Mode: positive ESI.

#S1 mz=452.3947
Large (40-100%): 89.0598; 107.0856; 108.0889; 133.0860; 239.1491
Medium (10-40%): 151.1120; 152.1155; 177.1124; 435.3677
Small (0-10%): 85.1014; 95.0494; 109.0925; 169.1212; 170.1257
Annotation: Tentatively CCCCCCCCCCCCCCOCCOCCOCCOCCOCCO or a related isomer (C24H50O6, [M+NH4]+). tR 11.5 min.
Ranked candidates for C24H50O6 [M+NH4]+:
- CCCCCCCCCCCCCCOCCOCCOCCOCCOCCO 22%
- none of these 78%
Assigned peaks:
- 85.1014: C6H13+
- 95.0494: C6H7O+
- 107.0856: C8H11+
- 151.1120: C10H15O+
- 239.1491: C10H23O6+
- 435.3677: C24H51O6+ (NH3 lost)

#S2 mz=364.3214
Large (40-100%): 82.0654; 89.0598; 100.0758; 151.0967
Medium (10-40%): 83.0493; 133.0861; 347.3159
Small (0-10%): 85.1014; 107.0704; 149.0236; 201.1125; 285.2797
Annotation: Ion formula C23H42NO2+; adduct and structure open. A better scan would help confirm this. tR 11.5 min.
Assigned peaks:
- 82.0654: C5H8N+
- 83.0493: C5H7O+
- 85.1014: C6H13+
- 100.0758: C5H10NO+

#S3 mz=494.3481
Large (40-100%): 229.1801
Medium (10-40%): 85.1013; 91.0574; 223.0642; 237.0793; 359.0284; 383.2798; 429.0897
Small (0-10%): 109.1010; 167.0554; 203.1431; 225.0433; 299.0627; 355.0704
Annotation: Small ions: 109.1010 C8H13+, 85.1013 C6H13+. No formula scored well. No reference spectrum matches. tR 11.5 min.

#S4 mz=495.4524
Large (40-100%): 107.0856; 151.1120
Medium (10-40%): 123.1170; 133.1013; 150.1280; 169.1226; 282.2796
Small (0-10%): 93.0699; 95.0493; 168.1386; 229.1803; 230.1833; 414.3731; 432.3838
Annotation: Ion formula probably C30H59N2O3+. Another ion of the same compound would help confirm this. tR 11.5 min.
Assigned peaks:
- 93.0699: C7H9+
- 95.0493: C6H7O+
- 107.0856: C8H11+
- 123.1170: C9H15+
- 133.1013: C10H13+
- 150.1280: C10H16N+
- 151.1120: C10H15O+
- 168.1386: C10H18NO+
- 169.1226: C10H17O2+
- 229.1803: C13H25O3+
- 282.2796: C18H36NO+
- 414.3731: C28H48NO+ (C2H11NO2 lost)

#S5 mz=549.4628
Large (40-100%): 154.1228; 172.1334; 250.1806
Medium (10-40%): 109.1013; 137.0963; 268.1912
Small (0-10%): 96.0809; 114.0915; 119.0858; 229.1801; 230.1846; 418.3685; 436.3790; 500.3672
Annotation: Ion formula probably C33H61N2O4+. Another ion of the same compound would help confirm this. tR 11.5 min.
Assigned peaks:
- 96.0809: C6H10N+
- 109.1013: C8H13+
- 114.0915: C6H12NO+
- 137.0963: C9H13O+
- 154.1228: C9H16NO+
- 172.1334: C9H18NO2+
- 229.1801: C13H25O3+
- 250.1806: C15H24NO2+
- 268.1912: C15H26NO3+
- 418.3685: C27H48NO2+
- 436.3790: C27H50NO3+

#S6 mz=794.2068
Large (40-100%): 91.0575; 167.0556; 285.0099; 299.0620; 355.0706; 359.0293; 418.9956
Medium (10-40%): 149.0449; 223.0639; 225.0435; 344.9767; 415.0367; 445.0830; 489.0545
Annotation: Likely siloxane background ion. tR 11.5 min.

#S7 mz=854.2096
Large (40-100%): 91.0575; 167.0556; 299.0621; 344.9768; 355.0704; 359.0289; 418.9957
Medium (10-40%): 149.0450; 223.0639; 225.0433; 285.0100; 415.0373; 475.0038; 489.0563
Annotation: Likely siloxane background ion. tR 11.5 min.

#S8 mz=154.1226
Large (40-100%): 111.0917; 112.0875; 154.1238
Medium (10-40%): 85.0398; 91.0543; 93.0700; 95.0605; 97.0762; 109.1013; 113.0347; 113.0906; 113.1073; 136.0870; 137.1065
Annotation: Ion formula C9H16NO+; adduct and structure open. tR 11.5 min.

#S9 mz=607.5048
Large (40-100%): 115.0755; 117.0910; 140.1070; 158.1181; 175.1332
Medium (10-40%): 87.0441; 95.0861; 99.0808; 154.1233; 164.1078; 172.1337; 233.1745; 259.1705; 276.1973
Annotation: Ion formula probably C36H67N2O5+. A better scan would help confirm this. tR 11.5 min.
Assigned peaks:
- 87.0441: C4H7O2+
- 95.0861: C7H11+
- 99.0808: C6H11O+
- 115.0755: C6H11O2+
- 117.0910: C6H13O2+
- 140.1070: C8H14NO+
- 154.1233: C9H16NO+
- 158.1181: C8H16NO2+
- 164.1078: C10H14NO+
- 172.1337: C9H18NO2+
- 175.1332: C9H19O3+
- 233.1745: C12H25O4+

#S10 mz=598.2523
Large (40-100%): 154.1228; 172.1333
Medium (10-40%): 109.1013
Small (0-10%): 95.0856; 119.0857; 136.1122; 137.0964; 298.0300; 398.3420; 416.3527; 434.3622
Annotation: Small ions: 172.1333 C9H18NO2+, 154.1228 C9H16NO+, 109.1013 C8H13+. No formula scored well. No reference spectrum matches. tR 11.5 min.

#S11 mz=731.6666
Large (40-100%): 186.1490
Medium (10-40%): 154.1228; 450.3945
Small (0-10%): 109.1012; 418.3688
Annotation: Ion formula probably C46H87N2O4+. Another ion of the same compound would help confirm this. tR 11.6 min.
Assigned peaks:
- 109.1012: C8H13+
- 154.1228: C9H16NO+
- 186.1490: C10H20NO2+
- 418.3688: C27H48NO2+
- 450.3945: C28H52NO3+

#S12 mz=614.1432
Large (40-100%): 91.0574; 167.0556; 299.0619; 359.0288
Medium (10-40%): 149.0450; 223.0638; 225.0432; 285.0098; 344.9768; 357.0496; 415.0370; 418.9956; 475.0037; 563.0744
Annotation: Likely siloxane background ion. tR 11.6 min.

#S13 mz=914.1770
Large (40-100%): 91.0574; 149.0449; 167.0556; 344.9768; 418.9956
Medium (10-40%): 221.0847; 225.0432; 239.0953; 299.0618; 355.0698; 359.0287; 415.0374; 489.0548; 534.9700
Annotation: Likely siloxane background ion. tR 11.6 min.

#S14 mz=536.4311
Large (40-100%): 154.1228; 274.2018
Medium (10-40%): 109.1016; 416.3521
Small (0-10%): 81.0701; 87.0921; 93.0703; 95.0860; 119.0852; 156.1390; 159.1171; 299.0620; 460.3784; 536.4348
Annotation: Likely formula C32H57NO5 ([M+H]+, ion C32H58NO5+). tR 11.6 min.
Assigned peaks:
- 81.0701: C6H9+
- 93.0703: C7H9+
- 95.0860: C7H11+
- 109.1016: C8H13+
- 119.0852: C9H11+
- 154.1228: C9H16NO+
- 156.1390: C9H18NO+
- 159.1171: C12H15+
- 274.2018: C14H28NO4+
- 416.3521: C27H46NO2+
- 460.3784: C29H50NO3+ (C3H8O2 lost)
- 536.4348: C32H58NO5+ (precursor)

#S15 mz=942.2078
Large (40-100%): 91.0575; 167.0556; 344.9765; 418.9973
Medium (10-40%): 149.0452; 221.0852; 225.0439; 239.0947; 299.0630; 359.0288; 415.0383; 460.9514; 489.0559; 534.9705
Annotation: Likely siloxane background ion. tR 11.6 min.

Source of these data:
Source given for the study: environmental samples
Mass spectrometer: Q Exactive
Study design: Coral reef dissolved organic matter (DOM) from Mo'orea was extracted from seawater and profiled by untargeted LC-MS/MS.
Method: Q Exactive LC-MS/MS, PPL extract
Setting: coral reef, Mo'orea
Material: seawater DOM (PPL extract)
Title: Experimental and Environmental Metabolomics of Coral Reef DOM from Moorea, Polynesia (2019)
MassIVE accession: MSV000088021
